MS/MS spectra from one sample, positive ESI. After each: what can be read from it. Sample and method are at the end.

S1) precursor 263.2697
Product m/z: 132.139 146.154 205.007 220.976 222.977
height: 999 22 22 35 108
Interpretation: Tentative composition C14H35N2O2+. Retention 89.3 min.
Peak assignments: 132.139: C7H18NO+

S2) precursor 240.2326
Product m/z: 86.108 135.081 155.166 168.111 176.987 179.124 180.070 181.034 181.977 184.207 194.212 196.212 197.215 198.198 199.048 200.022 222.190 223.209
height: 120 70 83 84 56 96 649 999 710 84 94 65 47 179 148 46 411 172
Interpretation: Tentative composition C15H30NO+. Much of the strong signal is not assigned to this ion. Retention 89.3 min.

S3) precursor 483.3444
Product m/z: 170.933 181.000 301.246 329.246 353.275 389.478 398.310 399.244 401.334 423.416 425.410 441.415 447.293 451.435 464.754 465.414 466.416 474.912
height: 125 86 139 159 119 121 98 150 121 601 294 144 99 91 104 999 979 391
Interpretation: Tentative composition C29H48NaO4+. Another ion of the same compound would help confirm this. Much of the strong signal is not assigned to this ion. Retention 89.3 min.

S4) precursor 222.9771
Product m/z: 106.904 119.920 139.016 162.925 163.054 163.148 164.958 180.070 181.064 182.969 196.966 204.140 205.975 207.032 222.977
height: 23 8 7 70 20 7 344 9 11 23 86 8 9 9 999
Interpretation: Likely inorganic or metal-containing ion. Retention 89.3 min.

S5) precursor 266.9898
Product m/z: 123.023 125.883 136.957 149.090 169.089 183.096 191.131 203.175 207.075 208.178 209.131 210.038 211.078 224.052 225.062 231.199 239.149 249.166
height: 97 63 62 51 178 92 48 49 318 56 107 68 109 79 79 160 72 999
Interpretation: Likely inorganic or metal-containing ion. This scan alone may not settle the call. Retention 89.4 min.

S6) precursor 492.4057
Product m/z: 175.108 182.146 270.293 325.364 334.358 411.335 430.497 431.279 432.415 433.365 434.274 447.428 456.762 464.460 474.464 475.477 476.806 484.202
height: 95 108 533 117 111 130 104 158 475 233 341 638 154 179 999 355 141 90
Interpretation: Tentative composition C30H54NO4+. Much of the strong signal is not assigned to this ion. Retention 89.4 min.

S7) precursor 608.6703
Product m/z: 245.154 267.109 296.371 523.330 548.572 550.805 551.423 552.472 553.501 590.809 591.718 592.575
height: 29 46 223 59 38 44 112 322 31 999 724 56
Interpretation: Likely inorganic or metal-containing ion. This scan alone may not settle the call. Retention 89.5 min.

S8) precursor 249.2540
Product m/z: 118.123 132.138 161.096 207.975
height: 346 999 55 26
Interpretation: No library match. No confident formula. Fragments with one fitting formula: 132.138 C7H18NO+, 118.123 C6H16NO+. Retention 89.6 min.

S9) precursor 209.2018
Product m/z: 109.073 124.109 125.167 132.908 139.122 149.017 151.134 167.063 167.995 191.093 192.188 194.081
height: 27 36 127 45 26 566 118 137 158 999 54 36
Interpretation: The ion is C13H25N2+. This scan alone may not settle the call. Much of the strong signal is not assigned to this ion. Retention 89.6 min.

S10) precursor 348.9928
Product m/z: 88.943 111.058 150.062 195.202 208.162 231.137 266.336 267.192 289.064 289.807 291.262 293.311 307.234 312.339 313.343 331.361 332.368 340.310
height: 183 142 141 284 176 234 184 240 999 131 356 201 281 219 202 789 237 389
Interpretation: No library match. No confident formula. Retention 89.6 min.

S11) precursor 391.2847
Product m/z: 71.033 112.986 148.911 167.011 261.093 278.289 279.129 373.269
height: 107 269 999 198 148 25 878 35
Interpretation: Likely formula C24H38O4 ([M+H]+, ion C24H39O4+). Much of the strong signal is not assigned to this ion. Retention 89.7 min.

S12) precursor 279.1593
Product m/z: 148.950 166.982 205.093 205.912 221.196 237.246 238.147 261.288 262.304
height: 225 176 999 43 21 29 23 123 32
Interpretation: The ion is C16H23O4+. This scan alone may not settle the call. Much of the strong signal is not assigned to this ion. Retention 89.7 min.

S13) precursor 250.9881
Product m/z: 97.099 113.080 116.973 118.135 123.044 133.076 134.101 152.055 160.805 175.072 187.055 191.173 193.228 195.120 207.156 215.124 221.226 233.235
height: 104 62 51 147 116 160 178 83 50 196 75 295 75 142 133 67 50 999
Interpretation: Likely inorganic or metal-containing ion. This scan alone may not settle the call. Retention 89.7 min.

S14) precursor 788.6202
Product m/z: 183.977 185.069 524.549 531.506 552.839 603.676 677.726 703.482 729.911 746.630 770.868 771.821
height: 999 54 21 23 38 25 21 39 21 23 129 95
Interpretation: Tentative composition C44H87NO8P+. This scan alone may not settle the call. Retention 89.8 min.

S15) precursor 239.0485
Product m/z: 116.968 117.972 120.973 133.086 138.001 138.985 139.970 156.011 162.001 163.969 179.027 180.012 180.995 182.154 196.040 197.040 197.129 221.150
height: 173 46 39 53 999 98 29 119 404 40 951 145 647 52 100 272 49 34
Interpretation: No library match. Tentative formulas, best first: C10H11N2O3S+ (61% of fragment height). The first would be C10H10N2O3S as [M+H]+. If C10H11N2O3S+: fragment formulas: 180.995 C8H5O3S+, 180.012 C8H6NO2S+, 179.027 C8H7N2OS+, 156.011 C6H6NO2S+, 138.001 C6H4NOS+. Neutral losses: C2H4O2 to 179.027. Retention 89.8 min.

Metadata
Species: Homo sapiens
Mass spectrometer: LTQ Orbitrap Velos
Preparation in this study: MPLEx chloroform/methanol extraction of cells; lipid (organic) phase dried and analysed by LC-MS/MS on an LTQ Orbitrap Velos, HSS T3 column, positive mode.
Method: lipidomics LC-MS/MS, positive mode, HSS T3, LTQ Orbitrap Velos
Treatment: mock infection (no virus)
Time: 24 h
Material: primary lung fibroblasts
Study: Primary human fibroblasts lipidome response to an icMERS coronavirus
